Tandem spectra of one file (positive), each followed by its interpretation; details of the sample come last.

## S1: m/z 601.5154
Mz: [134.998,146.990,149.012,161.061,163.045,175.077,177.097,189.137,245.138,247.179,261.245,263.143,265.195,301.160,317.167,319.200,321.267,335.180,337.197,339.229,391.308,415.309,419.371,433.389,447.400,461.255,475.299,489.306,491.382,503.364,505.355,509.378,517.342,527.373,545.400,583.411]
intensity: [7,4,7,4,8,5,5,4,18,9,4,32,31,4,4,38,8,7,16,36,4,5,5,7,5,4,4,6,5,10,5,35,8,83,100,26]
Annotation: Best ion formula, uncertain: C39H69O4+. A better scan would help confirm this. Some main peaks are unassigned, so the spectrum may be mixed. tR 22.2 min.

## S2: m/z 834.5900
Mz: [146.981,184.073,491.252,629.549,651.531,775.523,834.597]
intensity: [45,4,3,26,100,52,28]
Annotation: Best ion formula, uncertain: C46H86NNaO8P+. Class: Glycerophospholipids. (p = 0.59). tR 21.1 min.
Peak assignments: 146.981 = C2H5NaO4P+; 629.549 = C41H73O4+; 775.523 = C43H77NaO8P+ (loss of C3H9N); 834.597 = C46H86NNaO8P+ precursor

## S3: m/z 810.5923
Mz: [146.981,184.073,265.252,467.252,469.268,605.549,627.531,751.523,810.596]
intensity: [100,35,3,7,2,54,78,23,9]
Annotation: Best ion formula, uncertain: C44H86NNaO8P+. A better scan would help confirm this. (p = 0.90). tR 21.8 min.
Peak assignments: 146.981 = C2H5NaO4P+; 467.252 = C23H41NaO6P+; 605.549 = C39H73O4+; 751.523 = C41H77NaO8P+ (loss of C3H9N); 810.596 = C44H86NNaO8P+ precursor

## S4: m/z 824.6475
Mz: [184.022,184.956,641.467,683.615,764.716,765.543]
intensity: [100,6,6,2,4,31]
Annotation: Best ion formula, uncertain: C48H91NO7P+. A better scan would help confirm this. Some main peaks are unassigned, so the spectrum may be mixed. tR 22.2 min.

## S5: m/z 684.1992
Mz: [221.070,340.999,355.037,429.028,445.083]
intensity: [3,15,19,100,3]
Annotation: Likely siloxane background ion. A better scan would help confirm this. (p = 0.93). tR 21.5 min.

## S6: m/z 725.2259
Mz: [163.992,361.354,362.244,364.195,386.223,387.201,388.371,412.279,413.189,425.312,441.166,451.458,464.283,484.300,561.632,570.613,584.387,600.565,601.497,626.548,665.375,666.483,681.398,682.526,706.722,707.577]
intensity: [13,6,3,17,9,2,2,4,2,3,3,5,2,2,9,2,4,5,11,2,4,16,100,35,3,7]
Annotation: Best ion formula, uncertain: C33H41O18+. A better scan would help confirm this. Some main peaks are unassigned, so the spectrum may be mixed. tR 21.4 min.

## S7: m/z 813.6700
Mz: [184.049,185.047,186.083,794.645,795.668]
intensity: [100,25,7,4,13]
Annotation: Tentatively the lipid SM 42:3;O2 (C47H91N2O6P, [M+H]+). What was isolated is the M+2 isotope of that ion. (p = 0.53). tR 22.1 min.

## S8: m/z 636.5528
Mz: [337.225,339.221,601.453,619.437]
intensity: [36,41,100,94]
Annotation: Best ion formula, uncertain: C39H74NO5+. A better scan would help confirm this. Some main peaks are unassigned, so the spectrum may be mixed. tR 22.2 min.

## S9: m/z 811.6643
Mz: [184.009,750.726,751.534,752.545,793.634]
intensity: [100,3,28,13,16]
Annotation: Best ion formula, uncertain: C47H92N2O6P+. A better scan would help confirm this. Some main peaks are unassigned, so the spectrum may be mixed. tR 22.3 min.

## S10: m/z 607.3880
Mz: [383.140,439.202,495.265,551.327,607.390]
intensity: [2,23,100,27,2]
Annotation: Ion C38H56O4P+, likely [M+H]+ of C38H55O4P; structure open. Class: Organic phosphoric acids and derivatives. (p = 0.88). tR 20.8 min.
Possible structures for C38H55O4P [M+H]+ (probability): CC(C)(C)c1ccc(OP(=O)(Oc2ccc(C(C)(C)C)cc2C(C)(C)C)Oc2ccc(C(C)(C)C)cc2C(C)(C)C)cc1 (in silico): 16%; (2-tert-butylphenyl) bis(2,4-ditert-butylphenyl) phosphate, CC(C)(C)c1ccc(OP(=O)(Oc2ccccc2C(C)(C)C)Oc2ccc(C(C)(C)C)cc2C(C)(C)C)c(C(C)(C)C)c1: 4%; something else: 80%
Peak assignments: 439.202 = C26H32O4P+ (loss of C12H24); 495.265 = C30H40O4P+ (loss of C8H16); 551.327 = C34H48O4P+ (loss of C4H8); 607.390 = C38H56O4P+ precursor

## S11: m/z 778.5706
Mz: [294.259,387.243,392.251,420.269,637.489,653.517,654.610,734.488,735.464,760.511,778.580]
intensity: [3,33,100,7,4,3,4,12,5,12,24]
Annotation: Ion formula C45H81NO7P+; adduct and structure open. A better scan would help confirm this. tR 22.2 min.

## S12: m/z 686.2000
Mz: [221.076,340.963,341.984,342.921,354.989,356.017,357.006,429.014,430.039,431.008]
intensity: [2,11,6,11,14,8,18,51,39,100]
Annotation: Likely siloxane background ion. A better scan would help confirm this. (p = 0.93). tR 21.5 min.

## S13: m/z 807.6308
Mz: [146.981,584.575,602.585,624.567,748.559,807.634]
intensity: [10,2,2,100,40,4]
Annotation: Tentatively the lipid SM 40:2;O2 (C45H89N2O6P, [M+Na]+). (p = 0.51). tR 22.1 min.
Peak assignments: 146.981 = C2H5NaO4P+; 748.559 = C42H80NNaO6P+ (loss of C3H9N); 807.634 = C45H89N2NaO6P+ precursor

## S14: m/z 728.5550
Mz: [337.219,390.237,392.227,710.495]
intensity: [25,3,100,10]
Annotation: Ion formula C41H79NO7P+; adduct and structure open. A better scan would help confirm this. tR 21.8 min.

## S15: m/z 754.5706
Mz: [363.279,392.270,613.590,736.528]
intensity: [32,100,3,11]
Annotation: Best ion formula, uncertain: C43H81NO7P+. Class: Glycerophospholipids. A better scan would help confirm this. (p = 0.78). tR 22.2 min.

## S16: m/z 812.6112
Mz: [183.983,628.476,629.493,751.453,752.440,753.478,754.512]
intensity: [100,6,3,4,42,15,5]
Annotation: Best ion formula, uncertain: C46H87NO8P+. A better scan would help confirm this. Some main peaks are unassigned, so the spectrum may be mixed. tR 21.7 min.

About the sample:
Species: Homo sapiens
Acquired on: LTQ Velos ETD
Sample: clinical group: undiagnosed disease network participant (proband or relative); material: blood plasma; method: LC-MS/MS lipidomics, positive mode
Project: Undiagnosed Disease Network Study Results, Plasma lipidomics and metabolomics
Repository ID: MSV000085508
